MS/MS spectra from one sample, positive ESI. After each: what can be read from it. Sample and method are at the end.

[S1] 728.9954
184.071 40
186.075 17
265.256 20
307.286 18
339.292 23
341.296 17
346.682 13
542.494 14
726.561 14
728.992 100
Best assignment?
Not annotated. RT = 729 s

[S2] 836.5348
93.074 12
184.072 100 C5H15NO4P+
207.997 11
341.304 25 C21H41O3+
341.339 10 C22H45O2+
575.503 14 C37H67O4+
576.503 11
651.531 93
652.536 60
653.538 22
What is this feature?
Tentative composition C46H79NO10P+. Estimated probability 0.65. RT = 813 s

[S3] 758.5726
184.072 100 C5H15NO4P+
185.081 12 C9H13O4+
320.914 12
391.166 9
474.822 9
477.919 9
498.681 9
516.228 9
544.653 9
654.376 9
Which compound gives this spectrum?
Ion C42H81NO8P+, likely [M+H]+ of C42H80NO8P; structure open. This scan alone may not settle the call. Estimated probability 0.79. RT = 661 s

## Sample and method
Organism: Homo sapiens
Mass spectrometer: maXis
Sample: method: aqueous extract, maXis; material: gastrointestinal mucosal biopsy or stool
Title: Human dataset
Repository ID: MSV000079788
